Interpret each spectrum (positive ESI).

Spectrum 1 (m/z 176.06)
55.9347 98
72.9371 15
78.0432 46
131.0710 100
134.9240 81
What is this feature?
Likely inorganic or metal-containing ion. This scan alone may not settle the call. Elutes at 384 s.

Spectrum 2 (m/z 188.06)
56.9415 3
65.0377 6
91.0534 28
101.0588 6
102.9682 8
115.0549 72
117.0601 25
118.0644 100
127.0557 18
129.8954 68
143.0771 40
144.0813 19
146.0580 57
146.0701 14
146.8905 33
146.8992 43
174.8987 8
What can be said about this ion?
Likely inorganic or metal-containing ion. This scan alone may not settle the call. Elutes at 384 s.

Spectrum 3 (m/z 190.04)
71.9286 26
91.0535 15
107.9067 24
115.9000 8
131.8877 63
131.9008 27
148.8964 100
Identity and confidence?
Likely inorganic or metal-containing ion. This scan alone may not settle the call. Elutes at 384 s.

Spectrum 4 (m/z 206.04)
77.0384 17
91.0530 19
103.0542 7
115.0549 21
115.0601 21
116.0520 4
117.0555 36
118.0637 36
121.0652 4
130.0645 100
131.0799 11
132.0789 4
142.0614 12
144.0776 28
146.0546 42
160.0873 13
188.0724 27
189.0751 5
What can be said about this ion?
Low-mass fragments fit 103.0542 C8H7+, 77.0384 C6H5+. No confident formula. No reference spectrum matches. Elutes at 384 s.

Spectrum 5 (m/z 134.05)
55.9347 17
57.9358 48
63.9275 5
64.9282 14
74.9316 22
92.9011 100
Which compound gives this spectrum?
Likely inorganic or metal-containing ion. Elutes at 384 s.

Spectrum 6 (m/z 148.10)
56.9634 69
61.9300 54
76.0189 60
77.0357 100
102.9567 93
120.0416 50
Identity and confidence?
Likely inorganic or metal-containing ion. This scan alone may not settle the call. Elutes at 384 s.

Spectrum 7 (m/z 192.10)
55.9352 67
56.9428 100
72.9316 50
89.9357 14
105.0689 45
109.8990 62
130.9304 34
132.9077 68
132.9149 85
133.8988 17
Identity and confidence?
Likely inorganic or metal-containing ion. This scan alone may not settle the call. Elutes at 384 s.

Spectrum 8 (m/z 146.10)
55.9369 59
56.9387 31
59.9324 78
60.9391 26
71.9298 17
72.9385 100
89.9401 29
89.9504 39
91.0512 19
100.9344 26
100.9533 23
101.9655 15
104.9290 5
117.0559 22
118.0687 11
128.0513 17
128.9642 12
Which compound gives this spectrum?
Likely inorganic or metal-containing ion. Elutes at 384 s.

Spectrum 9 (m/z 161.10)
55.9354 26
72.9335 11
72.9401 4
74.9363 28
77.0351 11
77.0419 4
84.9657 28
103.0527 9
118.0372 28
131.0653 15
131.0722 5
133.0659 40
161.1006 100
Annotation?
Likely inorganic or metal-containing ion. This scan alone may not settle the call. Elutes at 385 s.

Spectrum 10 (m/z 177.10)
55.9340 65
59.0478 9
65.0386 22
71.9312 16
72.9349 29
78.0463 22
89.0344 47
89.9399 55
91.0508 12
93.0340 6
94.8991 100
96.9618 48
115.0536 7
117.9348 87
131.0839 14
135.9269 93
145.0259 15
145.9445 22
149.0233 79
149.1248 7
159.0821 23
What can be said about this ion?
Likely inorganic or metal-containing ion. This scan alone may not settle the call. Elutes at 385 s.

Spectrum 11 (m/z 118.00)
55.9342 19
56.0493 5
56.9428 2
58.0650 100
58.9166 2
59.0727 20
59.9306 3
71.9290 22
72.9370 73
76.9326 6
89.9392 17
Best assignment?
Likely inorganic or metal-containing ion. Elutes at 385 s.

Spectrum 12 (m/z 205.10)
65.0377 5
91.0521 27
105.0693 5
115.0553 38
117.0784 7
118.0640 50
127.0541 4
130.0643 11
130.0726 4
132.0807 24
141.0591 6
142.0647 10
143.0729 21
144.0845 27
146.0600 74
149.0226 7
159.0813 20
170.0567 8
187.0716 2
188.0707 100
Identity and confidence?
No confident formula. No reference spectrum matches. The spectrum may be mixed. Elutes at 385 s.

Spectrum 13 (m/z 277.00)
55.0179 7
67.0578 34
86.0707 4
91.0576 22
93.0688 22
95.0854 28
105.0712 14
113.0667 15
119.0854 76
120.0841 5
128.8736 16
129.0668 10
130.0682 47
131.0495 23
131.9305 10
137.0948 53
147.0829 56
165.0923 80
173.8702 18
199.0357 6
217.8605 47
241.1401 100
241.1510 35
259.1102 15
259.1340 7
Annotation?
Likely inorganic or metal-containing ion. This scan alone may not settle the call. Elutes at 385 s.

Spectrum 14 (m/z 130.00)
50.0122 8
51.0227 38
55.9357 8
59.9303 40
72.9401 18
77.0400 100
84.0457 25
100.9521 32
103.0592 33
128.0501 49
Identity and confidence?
Likely inorganic or metal-containing ion. This scan alone may not settle the call. Elutes at 385 s.

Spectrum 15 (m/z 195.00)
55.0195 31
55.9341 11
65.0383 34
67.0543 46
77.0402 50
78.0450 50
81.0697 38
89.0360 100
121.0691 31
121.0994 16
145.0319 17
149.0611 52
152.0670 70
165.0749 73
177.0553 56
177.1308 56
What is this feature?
No confident formula. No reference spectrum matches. Elutes at 385 s.

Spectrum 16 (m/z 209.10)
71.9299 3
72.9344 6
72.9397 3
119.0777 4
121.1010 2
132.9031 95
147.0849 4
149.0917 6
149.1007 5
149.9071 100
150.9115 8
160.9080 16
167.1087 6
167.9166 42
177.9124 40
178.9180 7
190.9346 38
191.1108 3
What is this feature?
Likely inorganic or metal-containing ion. Elutes at 385 s.

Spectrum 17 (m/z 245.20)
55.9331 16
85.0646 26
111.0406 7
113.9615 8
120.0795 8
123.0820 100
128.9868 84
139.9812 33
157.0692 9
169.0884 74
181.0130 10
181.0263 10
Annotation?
Likely inorganic or metal-containing ion. This scan alone may not settle the call. Elutes at 386 s.

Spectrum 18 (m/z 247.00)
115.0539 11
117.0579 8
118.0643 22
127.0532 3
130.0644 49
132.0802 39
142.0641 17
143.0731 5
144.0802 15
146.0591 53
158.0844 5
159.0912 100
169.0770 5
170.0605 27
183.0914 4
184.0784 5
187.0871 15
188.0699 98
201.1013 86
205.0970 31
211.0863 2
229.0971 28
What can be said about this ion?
Likely inorganic or metal-containing ion. This scan alone may not settle the call. Elutes at 386 s.

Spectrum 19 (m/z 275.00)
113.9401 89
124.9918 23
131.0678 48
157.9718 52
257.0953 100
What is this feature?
Likely inorganic or metal-containing ion. This scan alone may not settle the call. Elutes at 386 s.

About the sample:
Organism: Mus musculus
Instrument: ABI Sciex 5600 TripleTOF
Study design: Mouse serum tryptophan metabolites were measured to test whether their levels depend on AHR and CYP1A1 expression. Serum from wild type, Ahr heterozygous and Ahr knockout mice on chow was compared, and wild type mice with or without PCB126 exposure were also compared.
Material: serum
Treatment: none (chow diet)
Genotype: wild type
Sample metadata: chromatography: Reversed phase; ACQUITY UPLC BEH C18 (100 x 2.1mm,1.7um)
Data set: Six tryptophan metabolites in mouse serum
